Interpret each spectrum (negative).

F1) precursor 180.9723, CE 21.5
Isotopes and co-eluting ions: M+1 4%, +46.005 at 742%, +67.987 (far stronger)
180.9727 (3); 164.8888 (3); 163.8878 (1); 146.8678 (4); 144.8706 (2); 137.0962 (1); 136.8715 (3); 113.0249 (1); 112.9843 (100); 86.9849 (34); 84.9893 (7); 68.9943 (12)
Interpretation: Reads as inorganic or metal-containing ion. (p = 0.80). It comes off at 1739 s.

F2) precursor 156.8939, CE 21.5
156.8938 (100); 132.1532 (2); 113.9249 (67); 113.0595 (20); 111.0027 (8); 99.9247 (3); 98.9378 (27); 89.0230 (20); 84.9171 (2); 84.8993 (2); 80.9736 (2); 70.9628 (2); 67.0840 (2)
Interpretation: Reads as inorganic or metal-containing ion. (p = 0.80) The spectrum may be mixed. It comes off at 1740 s.

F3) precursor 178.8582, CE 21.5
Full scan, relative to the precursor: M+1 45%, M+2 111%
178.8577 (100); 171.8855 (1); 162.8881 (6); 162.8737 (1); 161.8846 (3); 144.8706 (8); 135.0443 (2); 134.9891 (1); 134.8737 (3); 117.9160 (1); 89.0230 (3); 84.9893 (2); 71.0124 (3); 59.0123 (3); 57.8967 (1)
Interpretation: Reads as inorganic or metal-containing ion. A better scan would help confirm this. (p = 0.78). It comes off at 1740 s.

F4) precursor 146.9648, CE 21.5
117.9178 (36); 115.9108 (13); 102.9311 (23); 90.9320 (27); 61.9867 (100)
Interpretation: Reads as inorganic or metal-containing ion. (p = 0.65) The spectrum may be mixed. It comes off at 1738 s.

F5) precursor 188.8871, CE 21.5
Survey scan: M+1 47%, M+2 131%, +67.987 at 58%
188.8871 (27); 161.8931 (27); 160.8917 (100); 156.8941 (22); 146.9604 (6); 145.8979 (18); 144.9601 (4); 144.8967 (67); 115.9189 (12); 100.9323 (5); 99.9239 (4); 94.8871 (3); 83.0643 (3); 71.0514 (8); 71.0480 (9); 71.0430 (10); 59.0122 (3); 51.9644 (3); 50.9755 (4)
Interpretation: Reads as inorganic or metal-containing ion. (p = 0.80). It comes off at 1739 s.

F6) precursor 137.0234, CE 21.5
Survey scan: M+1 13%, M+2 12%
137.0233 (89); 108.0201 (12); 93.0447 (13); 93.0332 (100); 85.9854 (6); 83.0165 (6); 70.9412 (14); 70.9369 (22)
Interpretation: Mass differences fit CO2 to 93.0332. It comes off at 1740 s.

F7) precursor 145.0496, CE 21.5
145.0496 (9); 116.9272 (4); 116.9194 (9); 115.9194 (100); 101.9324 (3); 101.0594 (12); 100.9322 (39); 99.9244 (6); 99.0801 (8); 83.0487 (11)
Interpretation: Reads as inorganic or metal-containing ion. (p = 0.80) The spectrum may be mixed. It comes off at 1740 s.

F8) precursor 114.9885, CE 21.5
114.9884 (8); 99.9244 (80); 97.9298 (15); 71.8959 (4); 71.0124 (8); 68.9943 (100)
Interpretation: Reads as inorganic or metal-containing ion. A better scan would help confirm this. (p = 0.78) The spectrum may be mixed. It comes off at 1740 s.

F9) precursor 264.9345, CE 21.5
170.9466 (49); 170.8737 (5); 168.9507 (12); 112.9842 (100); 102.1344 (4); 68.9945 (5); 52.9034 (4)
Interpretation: Reads as inorganic or metal-containing ion. (p = 0.80). It comes off at 1738 s.

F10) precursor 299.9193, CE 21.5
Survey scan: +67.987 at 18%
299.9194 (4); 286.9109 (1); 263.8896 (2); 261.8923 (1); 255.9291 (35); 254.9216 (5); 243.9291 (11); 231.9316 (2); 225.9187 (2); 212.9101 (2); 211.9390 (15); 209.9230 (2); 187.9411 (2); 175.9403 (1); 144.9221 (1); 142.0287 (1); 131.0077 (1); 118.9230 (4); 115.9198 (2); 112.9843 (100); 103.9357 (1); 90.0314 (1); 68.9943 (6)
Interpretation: Reads as inorganic or metal-containing ion. (p = 0.80). It comes off at 1739 s.

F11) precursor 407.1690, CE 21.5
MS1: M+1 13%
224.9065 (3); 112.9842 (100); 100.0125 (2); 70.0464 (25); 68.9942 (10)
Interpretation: Ion formula C19H26F3O6-; adduct and structure open. Another ion of the same compound would help confirm this. It comes off at 1738 s.

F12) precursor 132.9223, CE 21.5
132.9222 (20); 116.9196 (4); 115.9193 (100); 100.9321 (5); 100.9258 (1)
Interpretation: Reads as inorganic or metal-containing ion. A better scan would help confirm this. (p = 0.78). It comes off at 1739 s.

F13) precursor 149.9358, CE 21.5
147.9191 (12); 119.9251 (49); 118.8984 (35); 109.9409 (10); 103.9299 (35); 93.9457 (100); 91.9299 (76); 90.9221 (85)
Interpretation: Reads as inorganic or metal-containing ion. (p = 0.80). It comes off at 1738 s.

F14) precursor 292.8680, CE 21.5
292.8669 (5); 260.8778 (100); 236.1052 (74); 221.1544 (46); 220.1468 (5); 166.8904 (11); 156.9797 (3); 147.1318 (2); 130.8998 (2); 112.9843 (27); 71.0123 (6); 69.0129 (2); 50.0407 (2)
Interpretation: Reads as inorganic or metal-containing ion. A better scan would help confirm this. (p = 0.78) The spectrum may be mixed. It comes off at 1740 s.

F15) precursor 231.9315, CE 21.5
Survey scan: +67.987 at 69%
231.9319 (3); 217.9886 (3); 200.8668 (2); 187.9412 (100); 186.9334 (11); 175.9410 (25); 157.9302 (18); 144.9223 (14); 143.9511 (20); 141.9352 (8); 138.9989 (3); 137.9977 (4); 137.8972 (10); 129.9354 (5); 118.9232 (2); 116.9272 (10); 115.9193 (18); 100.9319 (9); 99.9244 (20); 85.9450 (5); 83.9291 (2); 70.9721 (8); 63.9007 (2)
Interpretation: Reads as inorganic or metal-containing ion. (p = 0.80). It comes off at 1741 s.

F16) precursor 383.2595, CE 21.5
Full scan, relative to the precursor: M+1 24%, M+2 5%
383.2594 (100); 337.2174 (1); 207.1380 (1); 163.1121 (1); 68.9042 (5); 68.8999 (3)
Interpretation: Ion C25H35O3-, likely [M-H]- of C25H36O3; structure open. It comes off at 1739 s.

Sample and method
Source: Solanum lycopersicum
MS platform: Thermo Q Exactive Plus Orbitrap
Study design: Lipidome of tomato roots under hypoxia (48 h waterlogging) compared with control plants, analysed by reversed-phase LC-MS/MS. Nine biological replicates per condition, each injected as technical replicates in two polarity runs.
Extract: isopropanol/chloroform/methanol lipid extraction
Strain: Moneymaker
Method: C30 reversed phase, negative mode
Material: roots
Treatment: control (no waterlogging)
Title: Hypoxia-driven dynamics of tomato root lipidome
